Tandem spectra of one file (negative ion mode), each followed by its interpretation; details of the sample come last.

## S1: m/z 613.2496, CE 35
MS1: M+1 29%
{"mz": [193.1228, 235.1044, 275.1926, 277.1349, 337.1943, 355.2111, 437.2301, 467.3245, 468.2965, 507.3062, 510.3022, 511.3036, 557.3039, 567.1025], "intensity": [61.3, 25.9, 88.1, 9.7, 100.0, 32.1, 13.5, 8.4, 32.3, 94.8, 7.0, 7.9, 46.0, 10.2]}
Best ion formula, uncertain: C29H32F3N8O4-. A better scan would help confirm this. Retention time: 50.8 min.

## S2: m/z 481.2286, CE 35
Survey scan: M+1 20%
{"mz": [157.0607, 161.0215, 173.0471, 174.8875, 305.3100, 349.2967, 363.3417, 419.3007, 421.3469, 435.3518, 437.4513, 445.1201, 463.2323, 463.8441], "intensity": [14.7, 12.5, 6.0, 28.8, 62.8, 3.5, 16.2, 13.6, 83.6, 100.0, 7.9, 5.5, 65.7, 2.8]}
Best ion formula, uncertain: C21H37O12-. A better scan would help confirm this. Some main peaks are unassigned, so the spectrum may be mixed. Retention time: 50.8 min.

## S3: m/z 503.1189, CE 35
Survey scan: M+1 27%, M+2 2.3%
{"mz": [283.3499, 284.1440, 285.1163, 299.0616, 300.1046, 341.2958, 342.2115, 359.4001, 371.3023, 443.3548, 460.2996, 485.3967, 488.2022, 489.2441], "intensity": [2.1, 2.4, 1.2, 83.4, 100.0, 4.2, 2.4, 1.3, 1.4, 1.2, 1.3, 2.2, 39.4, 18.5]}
Best ion formula, uncertain: C24H23O12-. A better scan would help confirm this. Retention time: 51.0 min.

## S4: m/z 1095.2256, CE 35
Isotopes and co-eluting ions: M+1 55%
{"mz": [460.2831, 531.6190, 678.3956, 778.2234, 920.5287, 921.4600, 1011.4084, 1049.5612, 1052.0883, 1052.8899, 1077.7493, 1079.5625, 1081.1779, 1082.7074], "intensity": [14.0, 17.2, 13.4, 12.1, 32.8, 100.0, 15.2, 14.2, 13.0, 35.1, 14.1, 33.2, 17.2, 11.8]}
Best ion formula, uncertain: C50H47O28-. Some main peaks are unassigned, so the spectrum may be mixed. Retention time: 51.0 min.

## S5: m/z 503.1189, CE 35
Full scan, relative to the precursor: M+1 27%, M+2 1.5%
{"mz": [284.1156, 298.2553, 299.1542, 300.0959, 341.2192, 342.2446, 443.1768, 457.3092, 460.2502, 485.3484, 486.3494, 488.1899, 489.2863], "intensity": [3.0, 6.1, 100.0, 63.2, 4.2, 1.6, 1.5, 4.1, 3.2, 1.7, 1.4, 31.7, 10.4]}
Best ion formula, uncertain: C24H23O12-. A better scan would help confirm this. Some main peaks are unassigned, so the spectrum may be mixed. Retention time: 51.1 min.

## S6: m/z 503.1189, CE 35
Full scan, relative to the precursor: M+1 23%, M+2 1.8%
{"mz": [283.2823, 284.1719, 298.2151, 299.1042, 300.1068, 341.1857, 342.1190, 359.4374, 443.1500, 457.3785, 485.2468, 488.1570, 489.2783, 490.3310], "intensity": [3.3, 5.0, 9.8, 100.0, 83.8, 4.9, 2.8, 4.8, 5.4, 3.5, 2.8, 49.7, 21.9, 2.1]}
Best ion formula, uncertain: C24H23O12-. A better scan would help confirm this. Some main peaks are unassigned, so the spectrum may be mixed. Retention time: 51.1 min.

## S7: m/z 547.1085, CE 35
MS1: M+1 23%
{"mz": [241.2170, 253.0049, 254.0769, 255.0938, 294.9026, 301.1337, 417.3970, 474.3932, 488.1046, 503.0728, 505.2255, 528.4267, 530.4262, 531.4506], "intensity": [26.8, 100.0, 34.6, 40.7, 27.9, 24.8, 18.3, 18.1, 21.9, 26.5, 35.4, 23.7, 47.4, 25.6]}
Composition C25H23O14-; not identified further. A better scan would help confirm this. Some main peaks are unassigned, so the spectrum may be mixed. Retention time: 51.1 min.

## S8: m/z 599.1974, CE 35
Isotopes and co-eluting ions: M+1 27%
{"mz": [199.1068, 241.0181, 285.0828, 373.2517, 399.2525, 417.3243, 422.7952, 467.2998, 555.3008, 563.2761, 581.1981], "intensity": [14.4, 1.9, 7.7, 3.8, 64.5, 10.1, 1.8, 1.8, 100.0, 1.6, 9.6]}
Best ion formula, uncertain: C27H35O15-. A better scan would help confirm this. Some main peaks are unassigned, so the spectrum may be mixed. Retention time: 51.1 min.

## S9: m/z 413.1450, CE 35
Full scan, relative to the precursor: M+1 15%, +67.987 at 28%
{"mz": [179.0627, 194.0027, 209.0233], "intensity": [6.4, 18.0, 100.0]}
Composition C19H25O10-; not identified further. A better scan would help confirm this. Retention time: 51.2 min.

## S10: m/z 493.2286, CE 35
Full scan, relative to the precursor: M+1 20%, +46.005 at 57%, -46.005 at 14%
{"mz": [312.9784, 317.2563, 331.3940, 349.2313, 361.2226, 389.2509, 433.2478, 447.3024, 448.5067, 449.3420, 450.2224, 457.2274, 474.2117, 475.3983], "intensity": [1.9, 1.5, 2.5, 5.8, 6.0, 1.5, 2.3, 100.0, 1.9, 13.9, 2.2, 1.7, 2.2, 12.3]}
Best ion formula, uncertain: C22H37O12-. A better scan would help confirm this. Some main peaks are unassigned, so the spectrum may be mixed. Retention time: 51.2 min.

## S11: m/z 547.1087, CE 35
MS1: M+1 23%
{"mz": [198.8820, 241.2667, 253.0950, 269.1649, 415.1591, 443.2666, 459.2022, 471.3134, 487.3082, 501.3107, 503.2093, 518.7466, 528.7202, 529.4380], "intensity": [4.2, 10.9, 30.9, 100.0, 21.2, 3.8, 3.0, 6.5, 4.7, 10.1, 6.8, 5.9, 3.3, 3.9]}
Composition C25H23O14-; not identified further. A better scan would help confirm this. Some main peaks are unassigned, so the spectrum may be mixed. Retention time: 51.2 min.

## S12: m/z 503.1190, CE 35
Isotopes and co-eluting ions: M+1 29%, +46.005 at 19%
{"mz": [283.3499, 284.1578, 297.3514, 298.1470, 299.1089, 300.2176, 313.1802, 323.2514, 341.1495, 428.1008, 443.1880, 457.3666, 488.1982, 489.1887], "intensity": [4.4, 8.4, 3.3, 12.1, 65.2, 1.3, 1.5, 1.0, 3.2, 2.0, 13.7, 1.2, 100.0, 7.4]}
Composition C24H23O12-; not identified further. A better scan would help confirm this. Some main peaks are unassigned, so the spectrum may be mixed. Retention time: 51.3 min.

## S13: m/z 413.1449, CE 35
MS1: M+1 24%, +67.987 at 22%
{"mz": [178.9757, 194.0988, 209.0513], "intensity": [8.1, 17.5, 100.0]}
Composition C19H25O10-; not identified further. A better scan would help confirm this. Retention time: 51.3 min.

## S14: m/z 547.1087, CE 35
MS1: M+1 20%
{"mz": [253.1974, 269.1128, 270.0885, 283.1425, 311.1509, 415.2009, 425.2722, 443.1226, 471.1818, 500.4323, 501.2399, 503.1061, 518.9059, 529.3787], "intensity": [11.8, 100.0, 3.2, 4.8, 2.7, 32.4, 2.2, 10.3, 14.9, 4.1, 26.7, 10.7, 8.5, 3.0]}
Composition C25H23O14-; not identified further. A better scan would help confirm this. Some main peaks are unassigned, so the spectrum may be mixed. Retention time: 51.3 min.

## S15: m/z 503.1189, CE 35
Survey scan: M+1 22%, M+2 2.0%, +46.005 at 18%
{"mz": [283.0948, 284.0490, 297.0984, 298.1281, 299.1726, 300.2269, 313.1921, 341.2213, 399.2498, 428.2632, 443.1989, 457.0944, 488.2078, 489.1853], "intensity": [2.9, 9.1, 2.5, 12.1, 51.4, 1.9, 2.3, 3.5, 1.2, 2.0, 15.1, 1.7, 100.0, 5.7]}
Composition C24H23O12-; not identified further. A better scan would help confirm this. Some main peaks are unassigned, so the spectrum may be mixed. Retention time: 51.3 min.

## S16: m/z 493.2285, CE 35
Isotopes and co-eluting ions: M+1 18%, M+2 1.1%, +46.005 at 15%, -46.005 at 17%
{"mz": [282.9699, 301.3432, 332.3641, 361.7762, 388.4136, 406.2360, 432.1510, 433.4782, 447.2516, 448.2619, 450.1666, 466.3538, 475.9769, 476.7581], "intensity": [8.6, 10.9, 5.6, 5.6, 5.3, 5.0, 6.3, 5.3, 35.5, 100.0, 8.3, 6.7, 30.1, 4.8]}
Best ion formula, uncertain: C22H37O12-. A better scan would help confirm this. Some main peaks are unassigned, so the spectrum may be mixed. Retention time: 51.3 min.

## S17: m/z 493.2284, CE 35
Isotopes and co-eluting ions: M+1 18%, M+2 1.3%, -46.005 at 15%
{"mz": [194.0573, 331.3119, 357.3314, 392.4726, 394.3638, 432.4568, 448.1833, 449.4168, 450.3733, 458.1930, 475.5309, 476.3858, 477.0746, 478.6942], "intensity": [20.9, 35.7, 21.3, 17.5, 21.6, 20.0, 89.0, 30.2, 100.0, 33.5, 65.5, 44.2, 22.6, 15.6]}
Best ion formula, uncertain: C22H37O12-. A better scan would help confirm this. Some main peaks are unassigned, so the spectrum may be mixed. Retention time: 51.3 min.

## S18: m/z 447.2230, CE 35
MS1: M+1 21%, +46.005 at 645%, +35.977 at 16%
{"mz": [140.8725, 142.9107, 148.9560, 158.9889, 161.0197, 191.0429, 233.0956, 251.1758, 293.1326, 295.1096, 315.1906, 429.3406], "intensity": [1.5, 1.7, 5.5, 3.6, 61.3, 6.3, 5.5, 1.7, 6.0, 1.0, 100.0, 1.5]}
Best ion formula, uncertain: C21H35O10-. Another ion of the same compound would help confirm this. Some main peaks are unassigned, so the spectrum may be mixed. Retention time: 51.3 min.

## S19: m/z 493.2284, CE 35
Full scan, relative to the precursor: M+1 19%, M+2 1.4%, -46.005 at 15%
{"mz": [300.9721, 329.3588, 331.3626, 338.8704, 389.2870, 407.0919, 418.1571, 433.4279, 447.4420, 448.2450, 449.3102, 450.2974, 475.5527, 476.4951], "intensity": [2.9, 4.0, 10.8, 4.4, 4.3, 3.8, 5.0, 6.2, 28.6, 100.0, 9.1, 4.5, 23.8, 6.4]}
Best ion formula, uncertain: C22H37O12-. A better scan would help confirm this. Some main peaks are unassigned, so the spectrum may be mixed. Retention time: 51.3 min.

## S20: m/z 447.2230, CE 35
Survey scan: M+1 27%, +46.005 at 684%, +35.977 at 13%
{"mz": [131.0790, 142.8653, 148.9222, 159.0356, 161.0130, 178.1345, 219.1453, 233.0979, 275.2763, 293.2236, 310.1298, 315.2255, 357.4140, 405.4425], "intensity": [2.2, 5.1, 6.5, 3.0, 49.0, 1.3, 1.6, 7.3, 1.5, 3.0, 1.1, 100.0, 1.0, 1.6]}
Best ion formula, uncertain: C21H35O10-. Another ion of the same compound would help confirm this. Some main peaks are unassigned, so the spectrum may be mixed. Retention time: 51.4 min.

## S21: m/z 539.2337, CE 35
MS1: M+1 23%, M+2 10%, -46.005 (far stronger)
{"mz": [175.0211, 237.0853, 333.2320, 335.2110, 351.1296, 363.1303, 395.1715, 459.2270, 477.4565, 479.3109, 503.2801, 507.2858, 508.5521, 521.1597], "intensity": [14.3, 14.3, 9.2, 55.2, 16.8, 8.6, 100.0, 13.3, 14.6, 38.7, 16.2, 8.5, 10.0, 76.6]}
Best ion formula, uncertain: C23H39O14-. Another ion of the same compound would help confirm this. Retention time: 51.4 min.

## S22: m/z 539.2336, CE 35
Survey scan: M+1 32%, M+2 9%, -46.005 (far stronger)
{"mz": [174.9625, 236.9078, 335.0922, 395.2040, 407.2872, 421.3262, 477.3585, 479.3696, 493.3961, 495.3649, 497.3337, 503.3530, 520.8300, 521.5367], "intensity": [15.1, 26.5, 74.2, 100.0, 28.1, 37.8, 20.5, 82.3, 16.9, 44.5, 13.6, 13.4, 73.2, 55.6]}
Best ion formula, uncertain: C23H39O14-. Another ion of the same compound would help confirm this. Some main peaks are unassigned, so the spectrum may be mixed. Retention time: 51.4 min.

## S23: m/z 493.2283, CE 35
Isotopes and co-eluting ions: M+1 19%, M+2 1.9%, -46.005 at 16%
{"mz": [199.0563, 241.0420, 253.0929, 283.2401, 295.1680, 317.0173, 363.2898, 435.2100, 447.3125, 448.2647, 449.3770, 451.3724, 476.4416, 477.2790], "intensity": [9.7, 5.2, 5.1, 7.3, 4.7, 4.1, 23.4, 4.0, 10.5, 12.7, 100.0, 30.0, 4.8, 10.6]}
Best ion formula, uncertain: C22H37O12-. A better scan would help confirm this. Some main peaks are unassigned, so the spectrum may be mixed. Retention time: 51.4 min.

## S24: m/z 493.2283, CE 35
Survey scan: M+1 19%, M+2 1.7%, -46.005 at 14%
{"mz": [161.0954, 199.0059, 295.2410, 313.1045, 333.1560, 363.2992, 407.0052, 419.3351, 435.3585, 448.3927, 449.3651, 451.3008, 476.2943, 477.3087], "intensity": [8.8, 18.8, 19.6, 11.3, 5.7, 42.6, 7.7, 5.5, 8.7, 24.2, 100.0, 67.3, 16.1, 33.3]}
Best ion formula, uncertain: C22H37O12-. A better scan would help confirm this. Some main peaks are unassigned, so the spectrum may be mixed. Retention time: 51.5 min.

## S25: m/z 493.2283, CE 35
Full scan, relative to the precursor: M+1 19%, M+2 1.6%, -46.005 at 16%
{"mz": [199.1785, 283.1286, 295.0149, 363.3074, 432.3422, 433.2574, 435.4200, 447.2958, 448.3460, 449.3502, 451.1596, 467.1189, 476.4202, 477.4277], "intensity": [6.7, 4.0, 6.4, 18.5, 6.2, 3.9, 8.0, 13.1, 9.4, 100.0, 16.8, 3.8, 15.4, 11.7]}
Best ion formula, uncertain: C22H37O12-. A better scan would help confirm this. Some main peaks are unassigned, so the spectrum may be mixed. Retention time: 51.5 min.

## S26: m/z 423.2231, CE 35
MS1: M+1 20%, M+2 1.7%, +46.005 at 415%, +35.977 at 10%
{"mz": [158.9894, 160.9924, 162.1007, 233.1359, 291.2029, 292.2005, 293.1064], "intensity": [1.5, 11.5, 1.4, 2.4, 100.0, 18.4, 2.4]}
Best ion formula, uncertain: C19H35O10-. A better scan would help confirm this. Retention time: 51.6 min.

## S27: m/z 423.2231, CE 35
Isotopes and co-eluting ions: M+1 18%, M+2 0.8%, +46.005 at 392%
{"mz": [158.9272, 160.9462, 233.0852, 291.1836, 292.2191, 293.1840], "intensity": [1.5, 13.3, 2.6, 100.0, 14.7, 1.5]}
Best ion formula, uncertain: C19H35O10-. A better scan would help confirm this. Retention time: 51.6 min.

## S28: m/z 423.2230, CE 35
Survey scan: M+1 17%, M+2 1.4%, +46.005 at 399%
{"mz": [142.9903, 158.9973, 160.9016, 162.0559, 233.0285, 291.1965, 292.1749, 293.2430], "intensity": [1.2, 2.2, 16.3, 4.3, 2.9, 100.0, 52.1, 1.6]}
Best ion formula, uncertain: C19H35O10-. A better scan would help confirm this. (p = 0.70). Retention time: 51.6 min.
Peak assignments: 291.1965: C18H27O3-
Chance of each structure for C19H36O10 [M-H]-: CCCCCCCCOC1OC(COC2OCC(O)C(O)C2O)C(O)C(O)C1O (17%); CCCCCCCCOC1OC(CO)C(O)C(O)C1OC1OCC(O)C(O)C1O (3%); none of these (80%)

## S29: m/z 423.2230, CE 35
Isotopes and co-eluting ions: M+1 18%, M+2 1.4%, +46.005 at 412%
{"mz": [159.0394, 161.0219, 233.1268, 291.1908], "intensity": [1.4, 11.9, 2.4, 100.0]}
Composition C19H35O10-; not identified further. A better scan would help confirm this. Some main peaks are unassigned, so the spectrum may be mixed. Retention time: 51.8 min.

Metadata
Listed for the study as a whole: Petroselinum crispum, blank sample
Instrument: LTQ-FT (Thermo Fisher Scientific)
Sample metadata: tissue: shoot; treatment: cultivation shelf grown; cultivar: Paramount; organism: Petroselinum crispum
Data set: LC-MS analysis of parsley
Repository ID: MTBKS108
